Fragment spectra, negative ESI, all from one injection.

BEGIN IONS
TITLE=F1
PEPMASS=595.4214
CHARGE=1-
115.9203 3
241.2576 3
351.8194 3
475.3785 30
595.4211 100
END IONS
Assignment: Tentative composition C34H59O8-. (p = 0.62). tR 728 s. CE 21.5.
Annotated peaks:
- 595.4211: precursor
- 475.3785: C30H51O4-

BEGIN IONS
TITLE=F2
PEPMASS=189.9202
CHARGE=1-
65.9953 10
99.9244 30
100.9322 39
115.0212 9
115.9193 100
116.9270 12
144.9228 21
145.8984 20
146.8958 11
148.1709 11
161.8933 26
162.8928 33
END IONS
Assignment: Likely inorganic or metal-containing ion. (p = 0.80). tR 730 s. CE 21.5.

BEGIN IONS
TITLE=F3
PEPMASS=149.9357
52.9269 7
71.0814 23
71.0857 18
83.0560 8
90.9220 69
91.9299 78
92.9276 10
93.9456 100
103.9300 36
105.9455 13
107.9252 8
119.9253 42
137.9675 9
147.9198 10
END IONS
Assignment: Likely inorganic or metal-containing ion. (p = 0.80). tR 730 s. CE 21.5.

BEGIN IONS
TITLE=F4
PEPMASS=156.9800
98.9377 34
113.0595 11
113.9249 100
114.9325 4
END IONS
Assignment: Likely inorganic or metal-containing ion. (p = 0.80). tR 730 s. CE 21.5.

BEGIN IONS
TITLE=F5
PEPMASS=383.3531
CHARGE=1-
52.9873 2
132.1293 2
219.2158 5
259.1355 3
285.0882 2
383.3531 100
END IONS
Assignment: Tentative composition C24H47O3-. This scan alone may not settle the call. tR 731 s. CE 21.5.

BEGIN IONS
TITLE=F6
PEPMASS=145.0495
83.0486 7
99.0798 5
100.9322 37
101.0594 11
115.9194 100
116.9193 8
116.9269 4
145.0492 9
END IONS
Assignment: Likely inorganic or metal-containing ion. (p = 0.80) The spectrum may be mixed. tR 731 s. CE 21.5.

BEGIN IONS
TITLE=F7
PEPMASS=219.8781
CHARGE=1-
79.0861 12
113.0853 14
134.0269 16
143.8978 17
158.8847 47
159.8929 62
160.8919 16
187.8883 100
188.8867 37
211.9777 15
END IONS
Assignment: Likely inorganic or metal-containing ion. (p = 0.80). tR 732 s. CE 21.5.

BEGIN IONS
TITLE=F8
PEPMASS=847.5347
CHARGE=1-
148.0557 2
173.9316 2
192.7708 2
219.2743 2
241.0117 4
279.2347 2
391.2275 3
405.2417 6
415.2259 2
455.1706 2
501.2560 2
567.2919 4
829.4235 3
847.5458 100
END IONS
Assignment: C44H80O13P-; most likely C44H81O13P as [M-H]-. No structure assigned. tR 732 s. CE 21.5.

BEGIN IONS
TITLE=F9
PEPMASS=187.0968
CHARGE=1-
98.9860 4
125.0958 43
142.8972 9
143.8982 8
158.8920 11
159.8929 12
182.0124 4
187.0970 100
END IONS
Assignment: Likely inorganic or metal-containing ion. This scan alone may not settle the call. (p = 0.78). tR 732 s. CE 21.5.

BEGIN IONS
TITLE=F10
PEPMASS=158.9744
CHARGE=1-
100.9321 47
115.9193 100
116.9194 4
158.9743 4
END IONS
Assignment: Likely inorganic or metal-containing ion. (p = 0.80). tR 734 s. CE 21.5.

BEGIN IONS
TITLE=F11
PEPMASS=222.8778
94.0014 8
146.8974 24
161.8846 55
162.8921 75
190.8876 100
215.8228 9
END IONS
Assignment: Likely inorganic or metal-containing ion. (p = 0.80). tR 735 s. CE 21.5.

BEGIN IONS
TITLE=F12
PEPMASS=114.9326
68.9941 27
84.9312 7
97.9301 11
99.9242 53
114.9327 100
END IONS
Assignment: Likely inorganic or metal-containing ion. This scan alone may not settle the call. (p = 0.78). tR 735 s. CE 21.5.

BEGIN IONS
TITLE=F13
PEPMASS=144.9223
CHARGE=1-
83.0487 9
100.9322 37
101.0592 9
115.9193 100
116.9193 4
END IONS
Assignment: Likely inorganic or metal-containing ion. (p = 0.80). tR 735 s. CE 21.5.

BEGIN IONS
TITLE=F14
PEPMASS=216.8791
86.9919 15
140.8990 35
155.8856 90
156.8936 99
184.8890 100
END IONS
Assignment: Likely inorganic or metal-containing ion. (p = 0.80). tR 737 s. CE 21.5.

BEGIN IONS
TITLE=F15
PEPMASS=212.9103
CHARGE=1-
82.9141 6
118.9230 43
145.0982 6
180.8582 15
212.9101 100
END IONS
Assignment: Likely inorganic or metal-containing ion. (p = 0.65). tR 737 s. CE 21.5.

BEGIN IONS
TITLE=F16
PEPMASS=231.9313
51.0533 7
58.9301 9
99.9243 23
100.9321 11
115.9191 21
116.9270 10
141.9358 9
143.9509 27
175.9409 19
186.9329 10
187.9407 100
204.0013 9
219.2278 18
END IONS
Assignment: Likely inorganic or metal-containing ion. (p = 0.80). tR 737 s. CE 21.5.

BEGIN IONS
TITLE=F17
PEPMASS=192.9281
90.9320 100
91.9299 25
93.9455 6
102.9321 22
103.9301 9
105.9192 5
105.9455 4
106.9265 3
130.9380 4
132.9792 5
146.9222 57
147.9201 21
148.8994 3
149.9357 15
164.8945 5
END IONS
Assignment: Likely inorganic or metal-containing ion. (p = 0.80). tR 738 s. CE 21.5.

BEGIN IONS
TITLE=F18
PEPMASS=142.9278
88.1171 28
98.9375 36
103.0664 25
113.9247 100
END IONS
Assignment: Likely inorganic or metal-containing ion. (p = 0.65). tR 738 s. CE 21.5.

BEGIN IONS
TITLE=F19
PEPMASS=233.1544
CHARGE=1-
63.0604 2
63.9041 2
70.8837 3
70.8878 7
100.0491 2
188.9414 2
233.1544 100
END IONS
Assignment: Tentative composition C15H21O2-. This scan alone may not settle the call. tR 738 s. CE 21.5.

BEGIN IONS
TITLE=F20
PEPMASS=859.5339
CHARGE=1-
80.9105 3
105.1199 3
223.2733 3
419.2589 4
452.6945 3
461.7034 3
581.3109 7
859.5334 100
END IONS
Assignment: Tentatively the lipid PI 36:3 (C45H81O13P, [M-H]-). tR 739 s. CE 21.5.

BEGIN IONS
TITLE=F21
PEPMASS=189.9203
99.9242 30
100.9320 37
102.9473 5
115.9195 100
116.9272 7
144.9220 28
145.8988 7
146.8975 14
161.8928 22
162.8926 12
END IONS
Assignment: Likely inorganic or metal-containing ion. (p = 0.80). tR 740 s. CE 21.5.

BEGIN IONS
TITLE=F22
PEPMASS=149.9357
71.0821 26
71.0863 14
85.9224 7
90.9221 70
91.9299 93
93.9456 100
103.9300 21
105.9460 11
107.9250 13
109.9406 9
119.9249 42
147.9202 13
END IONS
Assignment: Likely inorganic or metal-containing ion. (p = 0.80). tR 741 s. CE 21.5.

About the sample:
Organism: Solanum lycopersicum
Mass spectrometer: Thermo Q Exactive Plus Orbitrap
Sample metadata: extract: isopropanol/chloroform/methanol lipid extraction; strain: Moneymaker; treatment: hypoxia (48 h waterlogging); material: roots; method: C30 reversed phase, negative mode
Study: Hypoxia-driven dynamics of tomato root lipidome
